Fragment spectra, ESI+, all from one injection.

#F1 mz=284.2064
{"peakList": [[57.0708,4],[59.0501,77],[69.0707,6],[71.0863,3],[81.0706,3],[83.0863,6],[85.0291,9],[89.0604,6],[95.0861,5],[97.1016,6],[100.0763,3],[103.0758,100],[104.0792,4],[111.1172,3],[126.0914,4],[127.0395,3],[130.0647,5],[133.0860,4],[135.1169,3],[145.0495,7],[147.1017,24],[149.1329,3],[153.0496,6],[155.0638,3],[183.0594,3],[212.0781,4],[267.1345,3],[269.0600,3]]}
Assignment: Likely 2,5,8,11,14,17-Hexaoxaoctadecane, COCCOCCOCCOCCOCCOC (C12H26O6, [M+NH4]+). Likely class: Organooxygen compounds. Estimated probability 0.81. Elutes at 1.4 min.
Fragment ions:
- 59.0501: C3H7O+
- 69.0707: C5H9+
- 83.0863: C6H11+
- 85.0291: C4H5O2+
- 89.0604: C4H9O2+
- 95.0861: C7H11+
- 97.1016: C7H13+
- 103.0758: C5H11O2+
- 145.0495: C6H9O4+
- 147.1017: C7H15O3+
Structure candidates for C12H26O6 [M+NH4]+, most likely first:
- 2,5,8,11,14,17-Hexaoxaoctadecane, COCCOCCOCCOCCOCCOC, p=0.81
- not listed, p=0.19

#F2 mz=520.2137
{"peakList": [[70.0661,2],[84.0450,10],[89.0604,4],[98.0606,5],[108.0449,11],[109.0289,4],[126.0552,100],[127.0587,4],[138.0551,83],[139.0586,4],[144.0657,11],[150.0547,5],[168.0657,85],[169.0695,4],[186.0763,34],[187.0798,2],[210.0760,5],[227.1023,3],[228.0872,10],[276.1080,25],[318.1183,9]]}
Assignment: Small ions: 168.0657 C8H10NO3+, 144.0657 C6H10NO3+, 138.0551 C7H8NO2+, 126.0552 C6H8NO2+, 108.0449 C6H6NO+, 98.0606 C5H8NO+, 84.0450 C4H6NO+. No confident formula. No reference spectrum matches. Elutes at 1.4 min.

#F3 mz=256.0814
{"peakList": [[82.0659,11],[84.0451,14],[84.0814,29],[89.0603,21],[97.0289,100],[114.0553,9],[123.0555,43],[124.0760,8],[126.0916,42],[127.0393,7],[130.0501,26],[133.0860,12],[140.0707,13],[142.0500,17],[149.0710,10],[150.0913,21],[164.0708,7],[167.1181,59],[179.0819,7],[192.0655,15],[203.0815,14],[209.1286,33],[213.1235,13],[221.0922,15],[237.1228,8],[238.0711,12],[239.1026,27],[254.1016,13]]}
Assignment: Tentative composition C11H14NO6+. Estimated probability 0.86. Elutes at 1.4 min.
Fragment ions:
- 82.0659: C5H8N+
- 84.0451: C4H6NO+
- 84.0814: C5H10N+
- 89.0603: C4H9O2+
- 97.0289: C5H5O2+
- 114.0553: C5H8NO2+
- 124.0760: C7H10NO+
- 126.0916: C7H12NO+
- 127.0393: C6H7O3+
- 130.0501: C5H8NO3+
- 140.0707: C7H10NO2+
- 142.0500: C6H8NO3+
- 150.0913: C9H12NO+
- 164.0708: C9H10NO2+ (C2H4O4 lost)
- 192.0655: C10H10NO3+ (CH2O2 + H2O lost)
- 238.0711: C11H12NO5+ (H2O lost)

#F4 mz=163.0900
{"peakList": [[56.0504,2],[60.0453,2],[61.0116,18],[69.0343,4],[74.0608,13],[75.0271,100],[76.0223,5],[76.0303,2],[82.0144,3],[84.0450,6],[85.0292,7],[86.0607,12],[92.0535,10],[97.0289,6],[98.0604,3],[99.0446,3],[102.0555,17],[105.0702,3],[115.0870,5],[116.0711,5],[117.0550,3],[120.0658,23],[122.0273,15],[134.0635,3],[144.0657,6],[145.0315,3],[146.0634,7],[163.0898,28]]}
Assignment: Ion C6H15N2OS+, likely [M+H]+ of C6H14N2OS; structure open. Likely class: Carboxylic acids and derivatives. Estimated probability 0.85. Elutes at 1.4 min.
Fragment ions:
- 61.0116: C2H5S+
- 74.0608: C3H8NO+ (C3H7NS lost)
- 75.0271: C3H7S+ (C3H8N2O lost)
- 76.0223: C2H6NS+ (C4H9NO lost)
- 84.0450: C4H6NO+ (C2H9NS lost)
- 86.0607: C4H8NO+ (C2H7NS lost)
- 92.0535: C3H10NS+ (C3H5NO lost)
- 115.0870: C5H11N2O+ (CH4S lost)
- 146.0634: C6H12NOS+ (NH3 lost)
- 163.0898: precursor
Structure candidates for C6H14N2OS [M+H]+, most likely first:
- 3-amino-N-(2-methylsulfanylethyl)propanamide, CSCCNC(=O)CCN, p=0.49
- not listed, p=0.51

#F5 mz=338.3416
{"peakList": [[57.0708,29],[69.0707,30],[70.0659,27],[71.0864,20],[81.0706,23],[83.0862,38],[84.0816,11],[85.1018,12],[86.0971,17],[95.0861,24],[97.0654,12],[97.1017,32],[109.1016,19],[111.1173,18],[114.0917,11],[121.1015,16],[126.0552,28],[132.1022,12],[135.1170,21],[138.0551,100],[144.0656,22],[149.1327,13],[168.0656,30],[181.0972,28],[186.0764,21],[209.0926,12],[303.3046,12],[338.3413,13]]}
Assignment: The ion is C22H44NO+. Estimated probability 0.92. Elutes at 1.4 min.
Fragment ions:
- 57.0708: C4H9+
- 69.0707: C5H9+
- 70.0659: C4H8N+
- 71.0864: C5H11+
- 81.0706: C6H9+
- 83.0862: C6H11+
- 84.0816: C5H10N+
- 85.1018: C6H13+
- 86.0971: C5H12N+
- 95.0861: C7H11+
- 97.0654: C6H9O+
- 97.1017: C7H13+
- 109.1016: C8H13+
- 111.1173: C8H15+
- 114.0917: C6H12NO+
- 121.1015: C9H13+
- 135.1170: C10H15+
- 149.1327: C11H17+
- 338.3413: precursor

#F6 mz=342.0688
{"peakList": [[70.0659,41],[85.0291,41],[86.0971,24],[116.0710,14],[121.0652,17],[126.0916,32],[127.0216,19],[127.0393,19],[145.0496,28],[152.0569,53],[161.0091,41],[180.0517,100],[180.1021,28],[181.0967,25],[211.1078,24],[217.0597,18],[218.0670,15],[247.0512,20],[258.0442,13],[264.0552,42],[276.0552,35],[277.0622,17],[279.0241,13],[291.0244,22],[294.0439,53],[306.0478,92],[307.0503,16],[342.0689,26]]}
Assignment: Mass differences fit 2 H2O to 306.0478. Small ions: 127.0393 C6H7O3+, 126.0916 C7H12NO+, 121.0652 C8H9O+, 116.0710 C5H10NO2+, 86.0971 C5H12N+, 85.0291 C4H5O2+. Often a marker: 86.0971 (leucine or isoleucine immonium); isomers are possible. No confident formula. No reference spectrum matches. Elutes at 1.4 min.

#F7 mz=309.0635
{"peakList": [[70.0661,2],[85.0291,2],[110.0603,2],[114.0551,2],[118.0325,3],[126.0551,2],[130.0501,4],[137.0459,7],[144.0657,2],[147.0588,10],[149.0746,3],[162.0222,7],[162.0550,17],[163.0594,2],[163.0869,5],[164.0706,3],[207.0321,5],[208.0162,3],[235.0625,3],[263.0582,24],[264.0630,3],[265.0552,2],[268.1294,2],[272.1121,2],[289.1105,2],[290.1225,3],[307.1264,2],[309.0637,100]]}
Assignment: Mass differences fit CH2O2 to 263.0582. Small ions: 144.0657 C6H10NO3+, 137.0459 C5H5N4O+, 130.0501 C5H8NO3+, 126.0551 C6H8NO2+, 114.0551 C5H8NO2+, 110.0603 C6H8NO+, 85.0291 C4H5O2+. No confident formula. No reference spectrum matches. Elutes at 1.5 min.

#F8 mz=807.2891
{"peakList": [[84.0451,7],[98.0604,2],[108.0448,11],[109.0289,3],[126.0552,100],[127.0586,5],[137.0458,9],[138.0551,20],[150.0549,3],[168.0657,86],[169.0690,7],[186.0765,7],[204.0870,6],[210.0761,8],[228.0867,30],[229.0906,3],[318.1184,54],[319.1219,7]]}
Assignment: Small ions: 168.0657 C8H10NO3+, 138.0551 C7H8NO2+, 137.0458 C5H5N4O+, 126.0552 C6H8NO2+, 108.0448 C6H6NO+, 84.0451 C4H6NO+. No confident formula. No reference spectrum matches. Elutes at 1.5 min.

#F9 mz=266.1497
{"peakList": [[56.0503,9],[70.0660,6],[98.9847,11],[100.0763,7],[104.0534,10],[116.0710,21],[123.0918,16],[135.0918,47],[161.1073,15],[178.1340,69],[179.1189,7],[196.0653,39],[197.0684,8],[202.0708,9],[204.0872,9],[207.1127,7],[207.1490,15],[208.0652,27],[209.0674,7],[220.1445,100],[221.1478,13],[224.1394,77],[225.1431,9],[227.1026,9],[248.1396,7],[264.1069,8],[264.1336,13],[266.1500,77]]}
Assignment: Ion C13H20N3O3+, likely [M+H]+ of C13H19N3O3; structure open. Likely class: Carboxylic acids and derivatives. Estimated probability 0.84. Elutes at 1.5 min.
Fragment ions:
- 56.0503: C3H6N+
- 70.0660: C4H8N+
- 100.0763: C5H10NO+
- 116.0710: C5H10NO2+
- 123.0918: C7H11N2+
- 135.0918: C8H11N2+
- 161.1073: C10H13N2+
- 178.1340: C10H16N3+ (C3H4O3 lost)
- 179.1189: C10H15N2O+ (C3H5NO2 lost)
- 207.1127: C11H15N2O2+ (C2H5NO lost)
- 207.1490: C12H19N2O+ (CHNO2 lost)
- 220.1445: C12H18N3O+ (CH2O2 lost)
- 224.1394: C11H18N3O2+ (C2H2O lost)
- 248.1396: C13H18N3O2+ (H2O lost)
- 266.1500: precursor

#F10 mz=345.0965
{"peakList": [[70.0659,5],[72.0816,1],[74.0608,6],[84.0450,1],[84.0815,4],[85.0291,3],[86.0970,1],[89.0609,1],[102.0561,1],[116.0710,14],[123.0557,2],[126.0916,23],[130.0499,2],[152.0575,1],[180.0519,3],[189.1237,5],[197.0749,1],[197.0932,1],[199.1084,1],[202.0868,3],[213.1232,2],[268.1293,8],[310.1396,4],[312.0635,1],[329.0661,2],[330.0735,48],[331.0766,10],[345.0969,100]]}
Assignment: Small ions: 126.0916 C7H12NO+, 116.0710 C5H10NO2+, 85.0291 C4H5O2+, 84.0815 C5H10N+. No confident formula. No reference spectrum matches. Elutes at 1.6 min.

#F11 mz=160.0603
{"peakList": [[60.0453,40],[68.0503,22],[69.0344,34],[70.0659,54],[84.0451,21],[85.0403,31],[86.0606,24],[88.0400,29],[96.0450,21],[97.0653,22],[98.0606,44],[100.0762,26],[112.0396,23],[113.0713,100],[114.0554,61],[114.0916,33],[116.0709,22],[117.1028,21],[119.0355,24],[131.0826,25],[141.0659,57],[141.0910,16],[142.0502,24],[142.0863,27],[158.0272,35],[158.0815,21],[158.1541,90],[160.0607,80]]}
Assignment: Tentative composition C6H10NO4+. Elutes at 1.6 min.

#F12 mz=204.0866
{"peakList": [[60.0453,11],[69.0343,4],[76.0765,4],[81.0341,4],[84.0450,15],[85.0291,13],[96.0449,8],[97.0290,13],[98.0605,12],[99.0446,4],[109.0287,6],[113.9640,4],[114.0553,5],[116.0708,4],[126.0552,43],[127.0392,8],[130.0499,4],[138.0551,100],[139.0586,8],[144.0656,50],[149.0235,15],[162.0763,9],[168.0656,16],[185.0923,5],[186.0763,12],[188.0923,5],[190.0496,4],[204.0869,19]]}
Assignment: [M+H-H2O]+ of C8H15NO6; probably N-acetylglucosamine, CC(=O)NC1C(O)OC(CO)C(O)C1O or a near isomer. Likely class: Organooxygen compounds. Estimated probability 0.73. Elutes at 1.7 min.
Fragment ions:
- 60.0453: C2H6NO+
- 69.0343: C4H5O+
- 84.0450: C4H6NO+
- 85.0291: C4H5O2+
- 96.0449: C5H6NO+
- 97.0290: C5H5O2+
- 98.0605: C5H8NO+
- 109.0287: C6H5O2+ (C2H9NO3 lost)
- 114.0553: C5H8NO2+ (C3H6O3 lost)
- 126.0552: C6H8NO2+ (C2H6O3 lost)
- 127.0392: C6H7O3+ (C2H7NO2 lost)
- 130.0499: C5H8NO3+ (C3H6O2 lost)
- 138.0551: C7H8NO2+ (CH6O3 lost)
- 144.0656: C6H10NO3+ (C2H4O2 lost)
- 162.0763: C6H12NO4+ (C2H2O lost)
- 168.0656: C8H10NO3+ (2 H2O lost)
- 186.0763: C8H12NO4+ (H2O lost)
- 204.0869: precursor
Structure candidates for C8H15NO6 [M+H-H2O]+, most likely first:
- N-acetylglucosamine, CC(=O)NC1C(O)OC(CO)C(O)C1O, p=0.42
- N-Acetyl-D-Mannosamine, CC(=O)NC(C=O)C(O)C(O)C(O)CO, p=0.05
- CC(=O)NC1C(O)C(O)OC(CO)C1O, p=0.04
- not listed, p=0.49

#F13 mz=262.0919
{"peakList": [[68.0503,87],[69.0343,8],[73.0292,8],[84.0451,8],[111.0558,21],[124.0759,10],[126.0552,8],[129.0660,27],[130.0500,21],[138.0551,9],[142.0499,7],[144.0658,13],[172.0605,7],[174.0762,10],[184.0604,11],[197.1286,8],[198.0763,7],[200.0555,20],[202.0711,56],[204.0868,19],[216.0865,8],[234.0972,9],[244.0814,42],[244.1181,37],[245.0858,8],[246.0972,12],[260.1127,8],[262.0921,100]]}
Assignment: The ion is C10H16NO7+. A better scan would help confirm this. Estimated probability 0.90. Elutes at 1.7 min.
Fragment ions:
- 68.0503: C4H6N+
- 69.0343: C4H5O+
- 73.0292: C3H5O2+
- 84.0451: C4H6NO+
- 124.0759: C7H10NO+
- 126.0552: C6H8NO2+
- 130.0500: C5H8NO3+
- 138.0551: C7H8NO2+
- 142.0499: C6H8NO3+
- 144.0658: C6H10NO3+
- 172.0605: C7H10NO4+ (C3H6O3 lost)
- 174.0762: C7H12NO4+ (C3H4O3 lost)
- 184.0604: C8H10NO4+ (C2H6O3 lost)
- 198.0763: C9H12NO4+ (CH2O2 + H2O lost)
- 200.0555: C8H10NO5+ (C2H6O2 lost)
- 202.0711: C8H12NO5+ (C2H4O2 lost)
- 204.0868: C8H14NO5+ (C2H2O2 lost)
- 216.0865: C9H14NO5+ (CH2O2 lost)
- 234.0972: C9H16NO6+ (CO lost)
- 244.0814: C10H14NO6+ (H2O lost)
- 262.0921: precursor

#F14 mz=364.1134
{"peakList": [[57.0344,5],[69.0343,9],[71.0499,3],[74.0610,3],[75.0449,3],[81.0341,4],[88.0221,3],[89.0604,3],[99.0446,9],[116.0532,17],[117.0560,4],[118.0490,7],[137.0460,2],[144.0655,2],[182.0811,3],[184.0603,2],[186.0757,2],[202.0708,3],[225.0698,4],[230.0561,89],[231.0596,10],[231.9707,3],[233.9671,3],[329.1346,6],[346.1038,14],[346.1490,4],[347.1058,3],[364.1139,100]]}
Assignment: Mass differences fit H2O to 346.1038. Small ions: 99.0446 C5H7O2+, 81.0341 C5H5O+. Candidate ion formulas, none certain: C17H19FN3O3S+ 0.43. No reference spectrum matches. Elutes at 1.7 min.

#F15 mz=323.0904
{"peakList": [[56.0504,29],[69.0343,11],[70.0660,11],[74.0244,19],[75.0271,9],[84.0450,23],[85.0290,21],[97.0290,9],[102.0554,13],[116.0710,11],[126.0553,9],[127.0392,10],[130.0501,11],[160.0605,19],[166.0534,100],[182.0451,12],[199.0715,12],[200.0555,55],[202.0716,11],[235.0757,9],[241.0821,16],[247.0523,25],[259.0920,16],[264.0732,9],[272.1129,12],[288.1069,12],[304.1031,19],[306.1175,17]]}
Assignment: Small ions: 130.0501 C5H8NO3+, 127.0392 C6H7O3+, 126.0553 C6H8NO2+, 116.0710 C5H10NO2+, 102.0554 C4H8NO2+, 97.0290 C5H5O2+, 85.0290 C4H5O2+, 84.0450 C4H6NO+. Often a marker: 84.0450 (glutamate or glutamine fragment); isomers are possible. Candidate ion formulas, none certain: C11H19N2O7S+ 0.21. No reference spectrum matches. Elutes at 1.7 min.

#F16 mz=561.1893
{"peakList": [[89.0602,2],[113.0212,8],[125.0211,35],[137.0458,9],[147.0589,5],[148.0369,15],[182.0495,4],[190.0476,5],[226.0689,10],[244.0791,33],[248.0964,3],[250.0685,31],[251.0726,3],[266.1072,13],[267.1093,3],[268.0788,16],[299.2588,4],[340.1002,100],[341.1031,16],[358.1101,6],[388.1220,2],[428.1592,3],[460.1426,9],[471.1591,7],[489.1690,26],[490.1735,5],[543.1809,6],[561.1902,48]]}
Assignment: Ion C21H34N2NaO14+, likely [M+Na]+ of C21H34N2O14; structure open. Elutes at 1.7 min.

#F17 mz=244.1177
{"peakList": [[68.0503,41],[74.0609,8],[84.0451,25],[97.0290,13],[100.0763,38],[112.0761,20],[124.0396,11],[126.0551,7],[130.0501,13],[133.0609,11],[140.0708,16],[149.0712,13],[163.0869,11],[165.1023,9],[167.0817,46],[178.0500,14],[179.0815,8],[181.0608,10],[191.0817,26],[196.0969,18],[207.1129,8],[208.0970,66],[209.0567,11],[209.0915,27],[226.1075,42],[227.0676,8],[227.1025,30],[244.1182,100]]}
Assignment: Tentative composition C11H18NO5+. Estimated probability 0.61. Elutes at 1.7 min.
Fragment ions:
- 68.0503: C4H6N+
- 74.0609: C3H8NO+
- 84.0451: C4H6NO+
- 97.0290: C5H5O2+
- 100.0763: C5H10NO+
- 112.0761: C6H10NO+
- 124.0396: C6H6NO2+
- 126.0551: C6H8NO2+
- 130.0501: C5H8NO3+
- 140.0708: C7H10NO2+
- 178.0500: C9H8NO3+ (C2H10O2 lost)
- 196.0969: C10H14NO3+ (CH4O2 lost)
- 208.0970: C11H14NO3+ (2 H2O lost)
- 226.1075: C11H16NO4+ (H2O lost)
- 244.1182: precursor

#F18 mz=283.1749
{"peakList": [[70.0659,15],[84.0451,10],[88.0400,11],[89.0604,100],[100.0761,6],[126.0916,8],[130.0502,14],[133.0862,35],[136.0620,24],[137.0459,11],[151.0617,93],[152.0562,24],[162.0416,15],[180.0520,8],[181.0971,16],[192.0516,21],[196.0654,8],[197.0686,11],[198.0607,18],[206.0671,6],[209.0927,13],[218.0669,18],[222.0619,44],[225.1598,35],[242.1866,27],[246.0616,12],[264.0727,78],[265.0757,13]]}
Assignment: Small ions: 151.0617 C6H7N4O+, 137.0459 C5H5N4O+, 133.0862 C6H13O3+, 130.0502 C5H8NO3+, 126.0916 C7H12NO+, 100.0761 C5H10NO+, 89.0604 C4H9O2+, 88.0400 C3H6NO2+, 84.0451 C4H6NO+. Often a marker: 133.0862 (polyethylene glycol unit), 89.0604 (polyethylene glycol unit); isomers are possible. No confident formula. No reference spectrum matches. Elutes at 1.8 min.

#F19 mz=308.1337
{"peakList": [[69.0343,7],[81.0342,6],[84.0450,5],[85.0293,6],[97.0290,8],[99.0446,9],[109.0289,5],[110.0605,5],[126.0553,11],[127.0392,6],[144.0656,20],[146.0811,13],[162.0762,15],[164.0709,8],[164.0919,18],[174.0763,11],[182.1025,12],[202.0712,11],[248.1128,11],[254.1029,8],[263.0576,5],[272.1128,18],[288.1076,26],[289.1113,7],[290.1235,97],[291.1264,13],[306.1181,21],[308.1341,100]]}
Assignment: Tentative composition C12H22NO8+. Estimated probability 0.65. Elutes at 1.8 min.
Fragment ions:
- 69.0343: C4H5O+
- 81.0342: C5H5O+
- 84.0450: C4H6NO+
- 85.0293: C4H5O2+
- 97.0290: C5H5O2+
- 99.0446: C5H7O2+
- 109.0289: C6H5O2+
- 110.0605: C6H8NO+
- 126.0553: C6H8NO2+
- 127.0392: C6H7O3+
- 144.0656: C6H10NO3+
- 146.0811: C6H12NO3+
- 162.0762: C6H12NO4+
- 164.0709: C9H10NO2+
- 164.0919: C6H14NO4+
- 174.0763: C7H12NO4+
- 182.1025: C6H16NO5+
- 202.0712: C8H12NO5+
- 248.1128: C10H18NO6+ (C2H4O2 lost)
- 254.1029: C12H16NO5+ (3 H2O lost)
- 272.1128: C12H18NO6+ (2 H2O lost)
- 290.1235: C12H20NO7+ (H2O lost)
- 308.1341: precursor

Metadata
Organism or sample type: Streptomyces nojiriensis
Mass spectrometer: Q Exactive HF
Material: culture extract
Strain: JCM 3382
Genome: CP071139
Genotype: wild type
Project: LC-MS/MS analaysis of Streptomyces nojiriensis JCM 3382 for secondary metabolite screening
